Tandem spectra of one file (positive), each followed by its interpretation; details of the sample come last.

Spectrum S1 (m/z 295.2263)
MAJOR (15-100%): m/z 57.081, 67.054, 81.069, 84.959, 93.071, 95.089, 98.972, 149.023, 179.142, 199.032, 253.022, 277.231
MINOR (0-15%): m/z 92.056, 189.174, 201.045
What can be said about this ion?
C18H31O3+; most likely C18H30O3 as [M+H]+. No structure assigned. tR 30.5 min.

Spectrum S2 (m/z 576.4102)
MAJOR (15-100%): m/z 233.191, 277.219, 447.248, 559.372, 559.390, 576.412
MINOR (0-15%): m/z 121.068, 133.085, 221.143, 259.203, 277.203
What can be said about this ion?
Ion formula C30H58NO9+; adduct and structure open. This scan alone may not settle the call. tR 30.7 min.

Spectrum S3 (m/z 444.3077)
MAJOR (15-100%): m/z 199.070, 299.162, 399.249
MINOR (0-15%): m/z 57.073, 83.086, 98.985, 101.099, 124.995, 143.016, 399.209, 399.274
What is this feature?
C20H47NO7P+; most likely C20H43O7P as [M+NH4]+. No structure assigned. Estimated probability 0.85. tR 30.6 min.
Peaks:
  98.985 = H4O4P+
  299.162 = C12H28O6P+
  399.249 = C18H40O7P+ loss of C2H7N

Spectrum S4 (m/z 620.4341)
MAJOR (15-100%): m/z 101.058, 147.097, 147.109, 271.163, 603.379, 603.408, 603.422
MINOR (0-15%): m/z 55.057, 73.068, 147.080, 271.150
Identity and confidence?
Ion formula C30H63NNaO10+; adduct and structure open. Another ion of the same compound would help confirm this. tR 30.0 min.

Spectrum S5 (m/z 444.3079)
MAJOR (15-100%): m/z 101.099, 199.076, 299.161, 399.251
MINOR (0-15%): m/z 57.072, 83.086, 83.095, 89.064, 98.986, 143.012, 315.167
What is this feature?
C20H47NO7P+; most likely C20H43O7P as [M+NH4]+. No structure assigned. Estimated probability 0.83. tR 30.7 min.
Structure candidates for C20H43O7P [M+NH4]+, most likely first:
  CCCCCCOCCOP(=O)(OCCOCCCC)OCCOCCCC (in silico) 0.10
  none of these 0.90
Peaks:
  299.161 = C12H28O6P+
  399.251 = C18H40O7P+ loss of C2H7N

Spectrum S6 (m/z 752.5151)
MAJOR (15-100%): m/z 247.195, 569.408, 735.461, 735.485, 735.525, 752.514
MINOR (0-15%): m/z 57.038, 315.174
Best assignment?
Tentative composition C38H74NO13+. This scan alone may not settle the call. Estimated probability 0.78. tR 30.4 min.
Peaks:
  315.174 = C23H23O+
  735.485 = C38H71O13+ loss of NH3
  752.514 = C38H74NO13+ (precursor)

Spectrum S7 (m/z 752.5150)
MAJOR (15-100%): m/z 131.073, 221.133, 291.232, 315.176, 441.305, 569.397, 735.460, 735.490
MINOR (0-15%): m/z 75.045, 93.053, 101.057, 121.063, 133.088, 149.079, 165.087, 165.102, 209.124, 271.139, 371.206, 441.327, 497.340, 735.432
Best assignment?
C38H74NO13+; most likely C38H70O13 as [M+NH4]+. No structure assigned. This scan alone may not settle the call. Estimated probability 0.77. tR 30.5 min.
Peaks:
  75.045 = C3H7O2+
  221.133 = C17H17+
  271.139 = C10H23O8+
  291.232 = C19H31O2+
  315.176 = C23H23O+
  371.206 = C19H31O7+
  441.305 = C21H45O9+
  735.490 = C38H71O13+ loss of NH3

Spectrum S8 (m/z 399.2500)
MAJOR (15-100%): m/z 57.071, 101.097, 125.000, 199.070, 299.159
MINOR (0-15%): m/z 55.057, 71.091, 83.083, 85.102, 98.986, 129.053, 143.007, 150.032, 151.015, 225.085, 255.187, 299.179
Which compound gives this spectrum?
Ion formula C18H40O7P+; adduct and structure open. This scan alone may not settle the call. tR 30.6 min.

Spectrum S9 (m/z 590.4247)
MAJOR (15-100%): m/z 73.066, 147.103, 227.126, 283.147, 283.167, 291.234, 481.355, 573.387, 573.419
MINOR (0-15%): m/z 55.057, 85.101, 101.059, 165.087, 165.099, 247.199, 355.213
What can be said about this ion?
Tentative composition C31H60NO9+. This scan alone may not settle the call. tR 30.9 min.

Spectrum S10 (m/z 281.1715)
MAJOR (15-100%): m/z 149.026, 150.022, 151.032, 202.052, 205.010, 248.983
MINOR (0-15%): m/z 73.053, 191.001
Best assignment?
Ion formula C14H26NaO4+; adduct and structure open. Another ion of the same compound would help confirm this. Much of the strong signal is not assigned to this ion. tR 30.6 min.

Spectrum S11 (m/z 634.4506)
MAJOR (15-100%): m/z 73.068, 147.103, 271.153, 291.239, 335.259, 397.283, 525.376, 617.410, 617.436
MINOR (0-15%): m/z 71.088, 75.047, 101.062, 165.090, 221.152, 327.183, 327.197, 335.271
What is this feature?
Ion formula C33H64NO10+; adduct and structure open. Estimated probability 0.96. tR 30.8 min.
Peaks:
  147.103 = C7H15O3+
  165.090 = C10H13O2+
  271.153 = C14H23O5+
  327.197 = C21H27O3+
  335.259 = C21H35O3+
  335.271 = C25H35+
  525.376 = C30H53O7+

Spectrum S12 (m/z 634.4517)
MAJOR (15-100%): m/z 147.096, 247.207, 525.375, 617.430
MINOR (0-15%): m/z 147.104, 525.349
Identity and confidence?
C33H64NO10+; most likely C33H60O10 as [M+NH4]+. No structure assigned. This scan alone may not settle the call. Estimated probability 0.87. tR 30.7 min.
Peaks:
  247.207 = C17H27O+
  525.375 = C30H53O7+
  617.430 = C33H61O10+ loss of NH3

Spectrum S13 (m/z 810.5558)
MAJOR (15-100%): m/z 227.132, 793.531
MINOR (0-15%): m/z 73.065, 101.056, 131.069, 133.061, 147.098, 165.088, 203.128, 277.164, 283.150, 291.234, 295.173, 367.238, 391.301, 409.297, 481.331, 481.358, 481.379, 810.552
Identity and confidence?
C41H80NO14+; most likely C41H76O14 as [M+NH4]+. No structure assigned. Estimated probability 0.73. tR 30.3 min.
Peaks:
  73.065 = C4H9O+
  203.128 = C10H19O4+
  277.164 = C13H25O6+
  283.150 = C22H19+
  291.234 = C19H31O2+
  391.301 = C28H39O+
  793.531 = C41H77O14+ loss of NH3
  810.552 = C41H80NO14+ (precursor)

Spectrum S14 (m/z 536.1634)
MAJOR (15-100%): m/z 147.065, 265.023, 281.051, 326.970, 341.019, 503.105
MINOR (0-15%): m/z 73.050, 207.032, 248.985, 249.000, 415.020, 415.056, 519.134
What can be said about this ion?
Likely siloxane background ion. Estimated probability 0.95. tR 29.9 min.

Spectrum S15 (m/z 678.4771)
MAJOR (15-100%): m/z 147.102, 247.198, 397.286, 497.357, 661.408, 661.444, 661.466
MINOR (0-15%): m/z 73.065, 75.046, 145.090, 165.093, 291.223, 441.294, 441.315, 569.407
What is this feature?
Ion formula C33H69NNaO11+; adduct and structure open. Another ion of the same compound would help confirm this. tR 30.8 min.

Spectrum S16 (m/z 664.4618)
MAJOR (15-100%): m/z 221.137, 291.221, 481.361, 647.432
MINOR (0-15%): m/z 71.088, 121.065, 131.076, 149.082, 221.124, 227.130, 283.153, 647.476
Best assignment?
Tentative composition C34H66NO11+. Estimated probability 0.55. tR 30.2 min.
Peaks:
  121.065 = C8H9O+
  149.082 = C6H13O4+
  221.137 = C10H21O5+
  283.153 = C15H23O5+
  647.432 = C34H63O11+ loss of NH3

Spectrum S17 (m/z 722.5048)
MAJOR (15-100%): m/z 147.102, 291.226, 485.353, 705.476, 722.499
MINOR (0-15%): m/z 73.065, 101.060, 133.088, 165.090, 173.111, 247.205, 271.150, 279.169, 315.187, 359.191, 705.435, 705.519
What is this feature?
Losses from the precursor: NH3 to 705.476. Formula candidates: C43H68N3O6+ (80% of fragment height). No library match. tR 30.8 min.

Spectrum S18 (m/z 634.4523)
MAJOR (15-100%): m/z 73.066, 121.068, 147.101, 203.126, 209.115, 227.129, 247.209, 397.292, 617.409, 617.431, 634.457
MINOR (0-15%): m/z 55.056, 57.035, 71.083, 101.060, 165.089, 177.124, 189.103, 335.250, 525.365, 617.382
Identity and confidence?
C33H64NO10+; most likely C33H60O10 as [M+NH4]+. No structure assigned. This scan alone may not settle the call. Estimated probability 0.87. tR 30.9 min.
Peaks:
  55.056 = C4H7+
  73.066 = C4H9O+
  101.060 = C5H9O2+
  147.101 = C7H15O3+
  227.129 = C12H19O4+
  397.292 = C23H41O5+
  525.365 = C26H53O10+
  617.431 = C33H61O10+ loss of NH3
  634.457 = C33H64NO10+ (precursor)

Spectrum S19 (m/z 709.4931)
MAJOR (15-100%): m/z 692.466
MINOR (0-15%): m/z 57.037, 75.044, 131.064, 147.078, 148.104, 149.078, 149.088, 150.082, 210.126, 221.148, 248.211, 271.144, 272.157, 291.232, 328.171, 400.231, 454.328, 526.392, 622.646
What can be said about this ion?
C36H70NO12+; most likely C36H66O12 as [M+NH4]+. No structure assigned. The selected precursor is its M+1 isotope peak. Estimated probability 0.76. tR 30.3 min.

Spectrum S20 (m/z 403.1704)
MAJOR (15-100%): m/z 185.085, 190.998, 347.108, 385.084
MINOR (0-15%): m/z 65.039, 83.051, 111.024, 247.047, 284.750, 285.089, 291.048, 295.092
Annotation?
Losses from the precursor: C4H8 to 347.108. Small ions: 65.039 C5H5+. No confident formula. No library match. tR 30.1 min.

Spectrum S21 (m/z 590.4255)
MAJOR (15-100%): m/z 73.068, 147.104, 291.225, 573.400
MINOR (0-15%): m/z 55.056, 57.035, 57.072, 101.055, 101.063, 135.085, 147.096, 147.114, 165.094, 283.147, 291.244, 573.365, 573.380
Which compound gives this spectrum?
Tentative composition C31H60NO9+. This scan alone may not settle the call. Estimated probability 0.73. tR 30.8 min.
Peaks:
  283.147 = C22H19+
  573.400 = C31H57O9+ loss of NH3

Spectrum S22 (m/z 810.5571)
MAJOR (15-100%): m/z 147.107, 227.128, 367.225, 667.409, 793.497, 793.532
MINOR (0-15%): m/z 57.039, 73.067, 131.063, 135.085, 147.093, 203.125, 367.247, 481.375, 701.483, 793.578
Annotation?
C41H80NO14+; most likely C41H76O14 as [M+NH4]+. No structure assigned. This scan alone may not settle the call. Estimated probability 0.71. tR 30.3 min.
Peaks:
  227.128 = C12H19O4+
  367.225 = C24H31O3+
  367.247 = C21H35O5+
  481.375 = C25H53O8+
  701.483 = C38H69O11+
  793.532 = C41H77O14+ loss of NH3

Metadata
Source given for the study: vinegar
Acquired on: Agilent 5977B,  TripleTOF5600
Material: commercial vinegar
Data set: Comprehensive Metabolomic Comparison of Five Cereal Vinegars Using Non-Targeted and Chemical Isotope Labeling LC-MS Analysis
